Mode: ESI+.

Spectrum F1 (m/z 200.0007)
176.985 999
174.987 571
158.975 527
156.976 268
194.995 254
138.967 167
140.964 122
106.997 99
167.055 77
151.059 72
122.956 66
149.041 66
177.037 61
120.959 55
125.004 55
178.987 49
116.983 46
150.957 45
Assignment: Likely inorganic or metal-containing ion. (p = 0.80). Eluted at 104 s.

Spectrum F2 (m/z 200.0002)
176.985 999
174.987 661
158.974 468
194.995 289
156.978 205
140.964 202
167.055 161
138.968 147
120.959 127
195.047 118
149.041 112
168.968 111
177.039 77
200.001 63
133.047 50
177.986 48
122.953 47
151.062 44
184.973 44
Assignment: Likely inorganic or metal-containing ion. (p = 0.80). Eluted at 97 s.

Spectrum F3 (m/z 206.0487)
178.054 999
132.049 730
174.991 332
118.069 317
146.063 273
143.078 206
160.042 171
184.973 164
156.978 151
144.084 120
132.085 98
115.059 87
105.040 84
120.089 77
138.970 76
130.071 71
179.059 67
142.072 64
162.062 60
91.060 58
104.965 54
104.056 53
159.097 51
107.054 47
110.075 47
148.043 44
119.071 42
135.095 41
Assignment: Neutral losses: CO to 178.054, CH2O2 to 160.042, C2H2O3 to 132.049. Eluted at 148 s.

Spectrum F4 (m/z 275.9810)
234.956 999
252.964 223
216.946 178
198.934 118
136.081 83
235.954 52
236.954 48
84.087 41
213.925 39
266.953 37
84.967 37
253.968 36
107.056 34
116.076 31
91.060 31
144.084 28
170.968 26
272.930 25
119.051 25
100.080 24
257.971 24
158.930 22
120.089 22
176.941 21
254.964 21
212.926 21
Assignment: Likely inorganic or metal-containing ion. (p = 0.80). Eluted at 119 s.

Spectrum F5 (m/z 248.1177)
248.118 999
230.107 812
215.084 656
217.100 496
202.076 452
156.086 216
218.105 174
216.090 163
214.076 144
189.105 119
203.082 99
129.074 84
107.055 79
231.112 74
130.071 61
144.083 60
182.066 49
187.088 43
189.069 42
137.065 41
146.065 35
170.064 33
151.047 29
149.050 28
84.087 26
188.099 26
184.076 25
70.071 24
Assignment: Neutral losses: H2O to 230.107, C2H6O to 202.076. Eluted at 150 s.

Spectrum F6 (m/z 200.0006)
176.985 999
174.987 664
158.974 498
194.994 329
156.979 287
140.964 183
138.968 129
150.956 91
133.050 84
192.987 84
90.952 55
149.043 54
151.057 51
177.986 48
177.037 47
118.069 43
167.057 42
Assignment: Likely inorganic or metal-containing ion. (p = 0.80). Eluted at 102 s.

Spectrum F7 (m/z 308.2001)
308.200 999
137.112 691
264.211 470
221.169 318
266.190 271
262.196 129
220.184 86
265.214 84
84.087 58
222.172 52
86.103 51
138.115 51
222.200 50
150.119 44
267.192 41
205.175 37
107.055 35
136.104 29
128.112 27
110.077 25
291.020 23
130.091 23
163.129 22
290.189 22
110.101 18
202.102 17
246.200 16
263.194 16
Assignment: Best ion formula, uncertain: C16H26N3O3+. A better scan would help confirm this. Eluted at 147 s.

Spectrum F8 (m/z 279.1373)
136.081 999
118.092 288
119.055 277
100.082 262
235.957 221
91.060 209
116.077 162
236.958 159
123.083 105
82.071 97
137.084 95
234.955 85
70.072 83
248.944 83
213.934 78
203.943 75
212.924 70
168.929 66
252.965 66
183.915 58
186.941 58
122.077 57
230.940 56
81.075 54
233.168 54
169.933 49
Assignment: Best ion formula, uncertain: C14H19N2O4+. A better scan would help confirm this. Some main peaks are unassigned, so the spectrum may be mixed. Eluted at 95 s.

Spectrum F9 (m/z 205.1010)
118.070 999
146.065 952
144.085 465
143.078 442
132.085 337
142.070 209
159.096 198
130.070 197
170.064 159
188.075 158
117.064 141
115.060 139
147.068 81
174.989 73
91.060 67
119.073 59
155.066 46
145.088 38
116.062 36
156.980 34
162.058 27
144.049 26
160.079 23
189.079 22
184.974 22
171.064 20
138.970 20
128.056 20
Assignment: Ion C11H13N2O2+, likely [M+H]+ of C11H12N2O2; structure open. Some main peaks are unassigned, so the spectrum may be mixed. Eluted at 91 s.

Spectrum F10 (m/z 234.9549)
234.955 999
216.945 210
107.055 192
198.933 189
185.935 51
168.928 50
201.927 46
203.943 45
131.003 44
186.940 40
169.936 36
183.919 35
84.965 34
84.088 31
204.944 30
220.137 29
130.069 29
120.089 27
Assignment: Likely inorganic or metal-containing ion. (p = 0.80). Eluted at 86 s.

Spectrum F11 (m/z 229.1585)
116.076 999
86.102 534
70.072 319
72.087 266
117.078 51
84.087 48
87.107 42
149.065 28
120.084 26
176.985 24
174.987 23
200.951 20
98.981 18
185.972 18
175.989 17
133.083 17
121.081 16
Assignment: Best ion formula, uncertain: C16H21O+. May be an in-source fragment. Some main peaks are unassigned, so the spectrum may be mixed. Eluted at 142 s.

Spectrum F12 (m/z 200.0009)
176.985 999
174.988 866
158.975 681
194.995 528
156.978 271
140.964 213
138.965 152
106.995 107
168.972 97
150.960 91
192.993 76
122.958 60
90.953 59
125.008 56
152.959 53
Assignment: Likely inorganic or metal-containing ion. (p = 0.80). Eluted at 141 s.

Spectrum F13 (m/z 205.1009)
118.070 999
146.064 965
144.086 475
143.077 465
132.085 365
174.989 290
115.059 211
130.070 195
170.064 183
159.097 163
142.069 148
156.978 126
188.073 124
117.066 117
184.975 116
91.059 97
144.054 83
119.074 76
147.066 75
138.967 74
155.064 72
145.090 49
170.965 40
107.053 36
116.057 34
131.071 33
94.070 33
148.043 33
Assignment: Ion C11H13N2O2+, likely [M+H]+ of C11H12N2O2; structure open. Some main peaks are unassigned, so the spectrum may be mixed. Eluted at 89 s.

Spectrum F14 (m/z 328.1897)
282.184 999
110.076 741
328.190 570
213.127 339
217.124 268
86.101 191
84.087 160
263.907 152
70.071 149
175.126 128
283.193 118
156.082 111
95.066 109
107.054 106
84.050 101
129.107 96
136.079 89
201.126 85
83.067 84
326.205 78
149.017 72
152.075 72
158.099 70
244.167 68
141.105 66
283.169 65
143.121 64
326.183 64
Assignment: Best ion formula, uncertain: C15H26N3O5+. A better scan would help confirm this. Eluted at 152 s.

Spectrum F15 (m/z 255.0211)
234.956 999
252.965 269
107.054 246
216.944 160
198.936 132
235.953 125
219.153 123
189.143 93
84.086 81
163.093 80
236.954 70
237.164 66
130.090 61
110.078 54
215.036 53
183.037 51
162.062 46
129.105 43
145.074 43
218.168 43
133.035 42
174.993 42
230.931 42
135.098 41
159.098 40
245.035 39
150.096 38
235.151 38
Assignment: Likely inorganic or metal-containing ion. (p = 0.80). Eluted at 147 s.

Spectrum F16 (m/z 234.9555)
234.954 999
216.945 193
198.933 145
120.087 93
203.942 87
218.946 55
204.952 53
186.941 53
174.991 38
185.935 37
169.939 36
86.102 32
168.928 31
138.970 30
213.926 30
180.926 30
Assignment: Likely inorganic or metal-containing ion. (p = 0.80). Eluted at 118 s.

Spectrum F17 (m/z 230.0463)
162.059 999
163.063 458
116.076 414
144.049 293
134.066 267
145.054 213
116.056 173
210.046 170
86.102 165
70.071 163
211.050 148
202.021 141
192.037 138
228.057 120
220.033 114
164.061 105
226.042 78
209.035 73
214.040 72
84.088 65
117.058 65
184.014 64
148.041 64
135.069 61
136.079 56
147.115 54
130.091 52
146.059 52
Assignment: Best ion formula, uncertain: C7H13NNaO4S+. This ion alone may not settle the call. Eluted at 157 s.

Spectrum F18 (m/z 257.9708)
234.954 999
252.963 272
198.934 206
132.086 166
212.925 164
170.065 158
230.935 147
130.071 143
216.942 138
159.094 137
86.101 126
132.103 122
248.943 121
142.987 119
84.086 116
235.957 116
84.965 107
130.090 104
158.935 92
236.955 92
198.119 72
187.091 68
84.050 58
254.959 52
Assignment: Likely inorganic or metal-containing ion. (p = 0.80). Eluted at 121 s.

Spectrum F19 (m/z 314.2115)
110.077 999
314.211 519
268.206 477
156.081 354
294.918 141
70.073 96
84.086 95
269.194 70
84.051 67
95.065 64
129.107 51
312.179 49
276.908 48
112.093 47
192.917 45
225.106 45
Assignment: Best ion formula, uncertain: C15H28N3O4+. A better scan would help confirm this. Eluted at 137 s.

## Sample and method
Organism or sample type: Mus musculus
Acquired on: impact
Study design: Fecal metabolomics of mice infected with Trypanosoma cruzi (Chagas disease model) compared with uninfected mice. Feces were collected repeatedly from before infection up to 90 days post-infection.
This injection: material: feces; health: Chagas disease (infected); infection phase: post; latitude and longitude as deposited: 32.84 N, 117.26 W; time: day 7 post-infection; treatment: Trypanosoma cruzi infection (CL+Luc); method: LC-MS C18 positive ESI, maXis Impact; extract: 50% methanol
